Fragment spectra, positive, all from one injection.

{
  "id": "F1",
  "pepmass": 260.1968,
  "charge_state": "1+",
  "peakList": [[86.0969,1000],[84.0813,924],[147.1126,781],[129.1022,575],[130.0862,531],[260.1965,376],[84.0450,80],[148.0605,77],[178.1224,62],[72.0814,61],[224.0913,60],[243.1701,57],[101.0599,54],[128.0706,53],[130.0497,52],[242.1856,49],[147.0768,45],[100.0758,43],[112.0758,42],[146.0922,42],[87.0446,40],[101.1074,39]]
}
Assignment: Likely formula C12H25N3O3 ([M+H]+, ion C12H26N3O3+). Likely class: Carboxylic acids and derivatives. tR 27 s.
Peak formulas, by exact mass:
- 72.0814 C4H10N+ (C8H16N2O3 lost)
- 84.0450 C4H6NO+ (C8H20N2O2 lost)
- 84.0813 C5H10N+ (C7H16N2O3 lost)
- 86.0969 C5H12N+ (C7H14N2O3 lost)
- 100.0758 C5H10NO+ (C7H16N2O2 lost)
- 101.0599 C5H9O2+ (C7H17N3O lost)
- 112.0758 C6H10NO+ (C6H16N2O2 lost)
- 128.0706 C6H10NO2+ (C6H16N2O lost)
- 129.1022 C6H13N2O+ (C6H13NO2 lost)
- 130.0497 C5H8NO3+ (C7H18N2 lost)
- 130.0862 C6H12NO2+ (C6H14N2O lost)
- 146.0922 C5H12N3O2+ (C7H14O lost)
- 147.0768 C5H11N2O3+ (C7H15N lost)
- 147.1126 C6H15N2O2+ (C6H11NO lost)
- 178.1224 C11H16NO+ (CH10N2O2 lost)
- 242.1856 C12H24N3O2+ (H2O lost)
- 243.1701 C12H23N2O3+ (NH3 lost)
- 260.1965 C12H26N3O3+ precursor
Structure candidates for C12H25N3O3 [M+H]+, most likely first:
- isoleucyl-lysine, CCC(C)C(N)C(=O)NC(CCCCN)C(=O)O, p=0.20
- leucyllysine, CC(C)CC(N)C(=O)NC(CCCCN)C(=O)O, p=0.12
- other, p=0.68

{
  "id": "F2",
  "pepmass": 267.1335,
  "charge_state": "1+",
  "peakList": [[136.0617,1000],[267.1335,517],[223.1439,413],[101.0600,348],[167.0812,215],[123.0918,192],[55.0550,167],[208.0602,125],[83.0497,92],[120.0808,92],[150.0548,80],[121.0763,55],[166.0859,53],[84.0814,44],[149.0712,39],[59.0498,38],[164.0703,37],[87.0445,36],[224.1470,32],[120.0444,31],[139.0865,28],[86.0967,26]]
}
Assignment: Ion formula probably C13H19N2O4+. A better scan would help confirm this. tR 27 s.
Peak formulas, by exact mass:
- 55.0550 C4H7+
- 83.0497 C5H7O+ (C8H12N2O3 lost)
- 84.0814 C5H10N+ (C8H9NO4 lost)
- 101.0600 C5H9O2+ (C8H10N2O2 lost)
- 120.0808 C8H10N+ (C5H9NO4 lost)
- 121.0763 C7H9N2+ (C6H10O4 lost)
- 123.0918 C7H11N2+ (C6H8O4 lost)
- 150.0548 C8H8NO2+ (C5H11NO2 lost)
- 166.0859 C9H12NO2+ (C4H7NO2 lost)
- 167.0812 C8H11N2O2+ (C5H8O2 lost)
- 208.0602 C10H10NO4+ (C3H9N lost)
- 223.1439 C12H19N2O2+ (CO2 lost)
- 267.1335 C13H19N2O4+ precursor

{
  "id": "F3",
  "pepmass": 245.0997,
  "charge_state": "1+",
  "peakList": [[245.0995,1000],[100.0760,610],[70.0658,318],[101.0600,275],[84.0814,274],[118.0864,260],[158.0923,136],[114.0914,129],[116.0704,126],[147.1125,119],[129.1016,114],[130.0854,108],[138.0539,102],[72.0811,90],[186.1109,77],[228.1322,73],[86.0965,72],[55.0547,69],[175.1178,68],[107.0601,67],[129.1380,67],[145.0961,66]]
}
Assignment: Small ions: 116.0704 C5H10NO2+, 114.0914 C6H12NO+, 107.0601 C6H7N2+, 101.0600 C5H9O2+, 100.0760 C5H10NO+, 86.0965 C5H12N+, 84.0814 C5H10N+, 72.0811 C4H10N+, 55.0547 C4H7+. tR 29 s.

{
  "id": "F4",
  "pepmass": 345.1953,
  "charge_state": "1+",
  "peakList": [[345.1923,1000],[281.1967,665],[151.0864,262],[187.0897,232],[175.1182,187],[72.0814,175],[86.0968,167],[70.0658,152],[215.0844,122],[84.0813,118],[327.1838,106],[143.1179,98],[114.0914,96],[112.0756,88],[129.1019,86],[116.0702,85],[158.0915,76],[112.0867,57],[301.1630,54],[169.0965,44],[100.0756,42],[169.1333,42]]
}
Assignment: Ranked ion formulas (unconfirmed): C15H29N4O3S+ (score 0.81, explains 74%). The first would be C15H28N4O3S as [M+H]+. Assuming C15H29N4O3S+: peaks explained: 281.1967 C14H25N4O2+, 215.0844 C9H15N2O2S+, 187.0897 C8H15N2OS+, 175.1182 C6H15N4O2+, 169.1333 C9H17N2O+, 169.0965 C8H13N2O2+, 151.0864 C8H11N2O+, 143.1179 C7H15N2O+, 129.1019 C6H13N2O+, 116.0702 C5H10NO2+, 114.0914 C6H12NO+, 112.0867 C5H10N3+, 112.0756 C6H10NO+, 100.0756 C5H10NO+, 86.0968 C5H12N+, 84.0813 C5H10N+, 72.0814 C4H10N+, 70.0658 C4H8N+. tR 26 s.

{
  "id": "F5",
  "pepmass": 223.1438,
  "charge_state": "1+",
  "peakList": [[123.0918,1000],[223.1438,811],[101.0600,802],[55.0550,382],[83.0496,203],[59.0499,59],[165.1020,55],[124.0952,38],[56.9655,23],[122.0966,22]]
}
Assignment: Ion formula probably C12H19N2O2+. tR 31 s.
Peak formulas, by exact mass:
- 55.0550 C4H7+ (C8H12N2O2 lost)
- 59.0499 C3H7O+ (C9H12N2O lost)
- 83.0496 C5H7O+ (C7H12N2O lost)
- 101.0600 C5H9O2+ (C7H10N2 lost)
- 123.0918 C7H11N2+ (C5H8O2 lost)
- 165.1020 C9H13N2O+ (C3H6O lost)
- 223.1438 C12H19N2O2+ precursor

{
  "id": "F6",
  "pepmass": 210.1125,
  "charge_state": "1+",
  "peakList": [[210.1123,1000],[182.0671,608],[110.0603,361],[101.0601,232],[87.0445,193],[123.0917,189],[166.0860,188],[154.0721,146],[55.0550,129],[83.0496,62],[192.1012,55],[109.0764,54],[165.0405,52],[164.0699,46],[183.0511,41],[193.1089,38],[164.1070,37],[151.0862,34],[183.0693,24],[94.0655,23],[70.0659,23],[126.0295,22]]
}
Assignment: Likely formula C11H15NO3 ([M+H]+, ion C11H16NO3+). tR 29 s.
Peak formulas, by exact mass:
- 55.0550 C4H7+ (C7H9NO3 lost)
- 83.0496 C5H7O+ (C6H9NO2 lost)
- 87.0445 C4H7O2+ (C7H9NO lost)
- 101.0601 C5H9O2+ (C6H7NO lost)
- 110.0603 C6H8NO+ (C5H8O2 lost)
- 164.0699 C9H10NO2+ (C2H6O lost)
- 164.1070 C10H14NO+ (CH2O2 lost)
- 166.0860 C9H12NO2+ (C2H4O lost)
- 192.1012 C11H14NO2+ (H2O lost)
- 210.1123 C11H16NO3+ precursor

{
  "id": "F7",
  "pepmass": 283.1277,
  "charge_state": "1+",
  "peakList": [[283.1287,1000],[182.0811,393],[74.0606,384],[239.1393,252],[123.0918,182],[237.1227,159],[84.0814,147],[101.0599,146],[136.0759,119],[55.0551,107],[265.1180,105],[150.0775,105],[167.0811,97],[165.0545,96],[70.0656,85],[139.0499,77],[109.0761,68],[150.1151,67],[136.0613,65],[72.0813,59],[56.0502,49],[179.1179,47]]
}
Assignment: [M+H]+ of C13H18N2O5; probably Thr-Tyr, CC(O)C(N)C(=O)NC(Cc1ccc(O)cc1)C(=O)O or a near isomer. tR 26 s.
Peak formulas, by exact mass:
- 55.0551 C4H7+
- 56.0502 C3H6N+
- 70.0656 C4H8N+
- 72.0813 C4H10N+
- 74.0606 C3H8NO+
- 84.0814 C5H10N+ (C8H9NO5 lost)
- 101.0599 C5H9O2+ (C8H10N2O3 lost)
- 109.0761 C6H9N2+ (C7H10O5 lost)
- 123.0918 C7H11N2+ (C6H8O5 lost)
- 136.0613 C4H10NO4+ (C9H9NO lost)
- 136.0759 C8H10NO+ (C5H9NO4 lost)
- 139.0499 C6H7N2O2+ (C7H12O3 lost)
- 150.1151 C9H14N2+•
- 165.0545 C9H9O3+ (C4H10N2O2 lost)
- 167.0811 C8H11N2O2+ (C5H8O3 lost)
- 179.1179 C10H15N2O+ (C3H4O4 lost)
- 182.0811 C9H12NO3+ (C4H7NO2 lost)
- 237.1227 C12H17N2O3+ (CH2O2 lost)
- 239.1393 C12H19N2O3+ (CO2 lost)
- 265.1180 C13H17N2O4+ (H2O lost)
- 283.1287 C13H19N2O5+ precursor
Structure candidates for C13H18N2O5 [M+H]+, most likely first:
- Thr-Tyr, CC(O)C(N)C(=O)NC(Cc1ccc(O)cc1)C(=O)O, p=0.74
- other, p=0.26

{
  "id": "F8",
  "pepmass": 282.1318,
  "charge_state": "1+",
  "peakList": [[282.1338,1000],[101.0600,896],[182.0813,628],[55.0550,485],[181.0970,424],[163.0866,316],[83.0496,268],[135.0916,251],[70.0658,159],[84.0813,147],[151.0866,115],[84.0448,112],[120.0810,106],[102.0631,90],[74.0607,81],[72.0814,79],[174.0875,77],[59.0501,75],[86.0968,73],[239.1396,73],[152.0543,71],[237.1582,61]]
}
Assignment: Likely formula C14H19NO5 ([M+H]+, ion C14H20NO5+). tR 30 s.
Peak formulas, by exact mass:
- 55.0550 C4H7+
- 59.0501 C3H7O+
- 70.0658 C4H8N+
- 72.0814 C4H10N+
- 74.0607 C3H8NO+
- 83.0496 C5H7O+ (C9H13NO4 lost)
- 84.0448 C4H6NO+ (C10H14O4 lost)
- 84.0813 C5H10N+ (C9H10O5 lost)
- 86.0968 C5H12N+ (C9H8O5 lost)
- 101.0600 C5H9O2+ (C9H11NO3 lost)
- 120.0810 C8H10N+ (C6H10O5 lost)
- 182.0813 C9H12NO3+ (C5H8O2 lost)
- 282.1338 C14H20NO5+ precursor

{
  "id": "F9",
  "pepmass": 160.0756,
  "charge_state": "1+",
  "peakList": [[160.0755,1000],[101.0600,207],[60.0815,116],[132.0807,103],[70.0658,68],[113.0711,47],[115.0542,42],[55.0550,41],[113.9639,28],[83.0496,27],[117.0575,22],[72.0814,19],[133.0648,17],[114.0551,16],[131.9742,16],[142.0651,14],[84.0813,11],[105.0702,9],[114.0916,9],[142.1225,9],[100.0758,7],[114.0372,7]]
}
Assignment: Likely formula C10H9NO ([M+H]+, ion C10H10NO+). tR 25 s.

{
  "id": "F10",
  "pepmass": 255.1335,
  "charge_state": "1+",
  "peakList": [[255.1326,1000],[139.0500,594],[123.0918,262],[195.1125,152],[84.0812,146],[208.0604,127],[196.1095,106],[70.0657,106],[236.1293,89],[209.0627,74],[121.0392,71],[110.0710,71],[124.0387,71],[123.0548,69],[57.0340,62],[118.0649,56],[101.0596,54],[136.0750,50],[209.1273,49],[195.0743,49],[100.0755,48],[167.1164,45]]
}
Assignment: Ranked ion formulas (unconfirmed): C12H19N2O4+ (score 0.88, explains 62%). The first would be C12H18N2O4 as [M+H]+. Assuming C12H19N2O4+: assigned ions: 195.1125 C10H15N2O2+, 139.0500 C6H7N2O2+, 136.0750 C8H10NO+, 124.0387 C6H6NO2+, 123.0918 C7H11N2+, 123.0548 C6H7N2O+, 121.0392 C6H5N2O+, 118.0649 C8H8N+, 101.0596 C5H9O2+, 100.0755 C5H10NO+, 84.0812 C5H10N+, 70.0657 C4H8N+, 57.0340 C3H5O+. Precursor loses C2H4O2 to 195.1125, C5H8O4 to 123.0918. tR 26 s.

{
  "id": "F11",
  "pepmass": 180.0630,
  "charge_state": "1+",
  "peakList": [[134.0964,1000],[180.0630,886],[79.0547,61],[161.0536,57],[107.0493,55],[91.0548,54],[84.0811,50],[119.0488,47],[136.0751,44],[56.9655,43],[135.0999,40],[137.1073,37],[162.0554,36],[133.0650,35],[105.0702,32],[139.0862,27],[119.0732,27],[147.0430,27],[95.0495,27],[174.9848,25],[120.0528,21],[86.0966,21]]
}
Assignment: Ion formula C7H11NNaO3+; adduct and structure open. This ion alone may not settle the call. tR 31 s.

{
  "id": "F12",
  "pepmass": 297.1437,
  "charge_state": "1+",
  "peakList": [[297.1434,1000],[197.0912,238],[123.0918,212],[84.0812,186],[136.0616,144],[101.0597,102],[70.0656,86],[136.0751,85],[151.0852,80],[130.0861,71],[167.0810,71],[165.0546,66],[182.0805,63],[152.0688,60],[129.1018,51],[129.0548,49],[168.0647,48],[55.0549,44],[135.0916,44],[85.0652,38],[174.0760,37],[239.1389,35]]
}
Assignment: Likely formula C14H20N2O5 ([M+H]+, ion C14H21N2O5+). A better scan would help confirm this. tR 28 s.
Peak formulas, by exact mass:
- 55.0549 C4H7+
- 70.0656 C4H8N+
- 84.0812 C5H10N+
- 85.0652 C5H9O+
- 101.0597 C5H9O2+ (C9H12N2O3 lost)
- 123.0918 C7H11N2+ (C7H10O5 lost)
- 129.0548 C6H9O3+ (C8H12N2O2 lost)
- 129.1018 C6H13N2O+ (C8H8O4 lost)
- 130.0861 C6H12NO2+ (C8H9NO3 lost)
- 135.0916 C8H11N2+ (C6H10O5 lost)
- 136.0751 C8H10NO+ (C6H11NO4 lost)
- 165.0546 C9H9O3+ (C5H12N2O2 lost)
- 167.0810 C8H11N2O2+ (C6H10O3 lost)
- 174.0760 C7H12NO4+ (C7H9NO lost)
- 182.0805 C9H12NO3+ (C5H9NO2 lost)
- 239.1389 C12H19N2O3+ (C2H2O2 lost)
- 297.1434 C14H21N2O5+ precursor
Structure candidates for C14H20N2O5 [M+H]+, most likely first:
- CC(=O)NC(CCCCn1cc(O)c(=O)cc1C)C(=O)O (in silico), p=0.07
- CC(=O)NC(CCCCn1ccc(=O)c(O)c1C)C(=O)O (in silico), p=0.03
- other, p=0.90

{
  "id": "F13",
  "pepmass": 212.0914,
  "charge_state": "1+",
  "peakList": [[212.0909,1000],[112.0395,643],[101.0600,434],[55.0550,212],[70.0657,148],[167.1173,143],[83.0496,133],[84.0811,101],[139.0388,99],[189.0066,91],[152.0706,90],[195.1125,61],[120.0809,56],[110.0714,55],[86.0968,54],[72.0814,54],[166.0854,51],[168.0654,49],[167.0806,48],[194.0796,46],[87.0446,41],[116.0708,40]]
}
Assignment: Likely formula C10H13NO4 ([M+H]+, ion C10H14NO4+). tR 27 s.
Peak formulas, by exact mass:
- 55.0550 C4H7+ (C6H7NO4 lost)
- 70.0657 C4H8N+ (C6H6O4 lost)
- 72.0814 C4H10N+ (C6H4O4 lost)
- 83.0496 C5H7O+ (C5H7NO3 lost)
- 84.0811 C5H10N+ (C5H4O4 lost)
- 87.0446 C4H7O2+ (C6H7NO2 lost)
- 101.0600 C5H9O2+ (C5H5NO2 lost)
- 112.0395 C5H6NO2+ (C5H8O2 lost)
- 116.0708 C5H10NO2+ (C5H4O2 lost)
- 120.0809 C8H10N+ (C2H4O4 lost)
- 139.0388 C7H7O3+ (C3H7NO lost)
- 152.0706 C8H10NO2+ (C2H4O2 lost)
- 168.0654 C8H10NO3+ (C2H4O lost)
- 212.0909 C10H14NO4+ precursor

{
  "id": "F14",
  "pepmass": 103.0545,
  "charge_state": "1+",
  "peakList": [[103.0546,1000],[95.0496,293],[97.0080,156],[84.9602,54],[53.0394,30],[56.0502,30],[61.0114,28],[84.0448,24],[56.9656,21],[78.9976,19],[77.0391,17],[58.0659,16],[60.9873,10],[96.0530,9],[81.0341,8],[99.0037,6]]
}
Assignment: Ion formula probably C8H7+. This ion alone may not settle the call. tR 30 s.

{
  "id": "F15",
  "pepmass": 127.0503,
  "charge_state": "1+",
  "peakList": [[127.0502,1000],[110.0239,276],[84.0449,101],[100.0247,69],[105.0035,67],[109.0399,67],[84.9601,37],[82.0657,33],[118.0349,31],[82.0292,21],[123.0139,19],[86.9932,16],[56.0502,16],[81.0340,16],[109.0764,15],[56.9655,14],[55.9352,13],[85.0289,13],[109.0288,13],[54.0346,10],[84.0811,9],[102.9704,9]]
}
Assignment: [M+H]+ of C5H6N2O2; best candidate, uncertain: Thymine, Cc1cnc(O)nc1O. tR 27 s.
Peak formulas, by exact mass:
- 56.0502 C3H6N+ (C2HNO2 lost)
- 82.0292 C4H4NO+ (CH3NO lost)
- 84.0449 C4H6NO+ (HNCO lost)
- 85.0289 C4H5O2+ (CH2N2 lost)
- 109.0399 C5H5N2O+ (H2O lost)
- 110.0239 C5H4NO2+ (NH3 lost)
- 127.0502 C5H7N2O2+ precursor
Structure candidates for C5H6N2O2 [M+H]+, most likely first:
- Thymine, Cc1cnc(O)nc1O, p=0.59
- 5-methyl-1,2-dihydropyridazine-3,4-dione, Cc1c[nH][nH]c(=O)c1=O, p=0.11
- 6-hydroxy-5-methyl-1H-pyrazin-2-one, Cc1ncc(=O)[nH]c1O, p=0.03
- other, p=0.27

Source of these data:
Species: Rattus norvegicus
Mass spectrometer: Q Exactive
Preparation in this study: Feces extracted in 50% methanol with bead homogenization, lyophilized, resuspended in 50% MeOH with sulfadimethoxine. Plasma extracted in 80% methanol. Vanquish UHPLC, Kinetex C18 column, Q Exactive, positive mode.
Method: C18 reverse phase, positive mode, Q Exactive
Material: feces
Time: time point 2
Strain: Sprague Dawley
Latitude and longitude as deposited: 42.06 N, 87.67 W
Extract: methanol-water methanol-water (1:1)
Treatment: control diet
Study: ONR Primary - Stool and Plasma
MassIVE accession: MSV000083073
